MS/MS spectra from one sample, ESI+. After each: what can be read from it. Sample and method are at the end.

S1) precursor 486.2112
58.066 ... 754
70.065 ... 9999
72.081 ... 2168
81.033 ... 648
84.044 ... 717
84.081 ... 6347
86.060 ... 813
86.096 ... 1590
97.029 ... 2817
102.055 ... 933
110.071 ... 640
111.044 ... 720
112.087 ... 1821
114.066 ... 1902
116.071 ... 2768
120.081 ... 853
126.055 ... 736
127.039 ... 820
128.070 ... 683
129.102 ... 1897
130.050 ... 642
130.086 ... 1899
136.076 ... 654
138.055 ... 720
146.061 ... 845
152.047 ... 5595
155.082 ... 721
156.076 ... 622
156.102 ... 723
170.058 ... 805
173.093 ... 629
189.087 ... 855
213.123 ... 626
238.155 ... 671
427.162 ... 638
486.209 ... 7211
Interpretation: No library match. Candidate ion formulas, none certain: C18H36N3O10S+, score 0.25. Low-mass fragments fit 156.076 C6H10N3O2+, 155.082 C7H11N2O2+, 138.055 C7H8NO2+, 136.076 C8H10NO+, 130.050 C5H8NO3+, 127.039 C6H7O3+, 120.081 C8H10N+, 116.071 C5H10NO2+, 114.066 C4H8N3O+, 111.044 C6H7O2+, 110.071 C5H8N3+, 102.055 C4H8NO2+, 97.029 C5H5O2+, 86.096 C5H12N+, 86.060 C4H8NO+, 84.081 C5H10N+, 84.044 C4H6NO+, 72.081 C4H10N+, 70.065 C4H8N+, 58.066 C3H8N+. Possible markers: 86.096 (leucine or isoleucine immonium), 84.081 (lysine or pipecolate immonium), 70.065 (proline immonium). Elutes at 0.5 min.

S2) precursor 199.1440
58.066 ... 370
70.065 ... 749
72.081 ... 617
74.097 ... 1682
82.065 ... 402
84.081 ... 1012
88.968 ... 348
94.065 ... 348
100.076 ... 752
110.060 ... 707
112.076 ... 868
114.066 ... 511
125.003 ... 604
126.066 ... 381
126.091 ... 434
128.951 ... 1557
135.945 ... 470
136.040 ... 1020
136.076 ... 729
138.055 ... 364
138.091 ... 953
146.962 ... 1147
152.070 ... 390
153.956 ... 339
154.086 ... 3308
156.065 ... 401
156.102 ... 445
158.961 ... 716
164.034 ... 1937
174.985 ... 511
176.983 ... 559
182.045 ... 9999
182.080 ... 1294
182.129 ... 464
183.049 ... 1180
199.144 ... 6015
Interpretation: Best ion formula, uncertain: C10H19N2O2+. Much of the strong signal is not assigned to this ion. Elutes at 0.7 min.

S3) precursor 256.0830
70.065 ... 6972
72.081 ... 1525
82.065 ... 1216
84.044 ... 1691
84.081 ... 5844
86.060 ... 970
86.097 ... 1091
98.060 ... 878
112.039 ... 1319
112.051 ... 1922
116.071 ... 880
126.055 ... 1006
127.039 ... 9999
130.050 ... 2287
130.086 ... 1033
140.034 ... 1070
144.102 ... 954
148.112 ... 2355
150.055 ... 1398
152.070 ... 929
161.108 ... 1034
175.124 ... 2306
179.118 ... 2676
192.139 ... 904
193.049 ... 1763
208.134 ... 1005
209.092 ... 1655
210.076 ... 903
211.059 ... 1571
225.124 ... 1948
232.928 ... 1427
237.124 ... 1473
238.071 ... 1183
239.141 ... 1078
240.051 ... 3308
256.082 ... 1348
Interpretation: C11H14NO6+; most likely C11H13NO6 as [M+H]+. No structure assigned. (p = 0.77). Elutes at 0.7 min.
Assigned peaks: 70.065 = C4H8N+; 72.081 = C4H10N+; 82.065 = C5H8N+; 84.044 = C4H6NO+; 84.081 = C5H10N+; 86.060 = C4H8NO+; 98.060 = C5H8NO+; 112.039 = C5H6NO2+; 116.071 = C5H10NO2+; 126.055 = C6H8NO2+; 127.039 = C6H7O3+; 130.050 = C5H8NO3+; 140.034 = C6H6NO3+; 150.055 = C8H8NO2+; 152.070 = C8H10NO2+; 193.049 = C10H9O4+; 210.076 = C10H12NO4+; 238.071 = C11H12NO5+; 240.051 = C10H10NO6+; 256.082 = C11H14NO6+ precursor

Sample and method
Species: Mus musculus
Instrument: Q Exactive
Preparation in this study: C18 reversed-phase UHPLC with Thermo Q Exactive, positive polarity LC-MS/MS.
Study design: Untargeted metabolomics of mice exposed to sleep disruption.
Treatment: sleep disruption (group not specified)
Method: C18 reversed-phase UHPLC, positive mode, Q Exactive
Strain: C57BL/6N
Data set: ONR MouseStudy
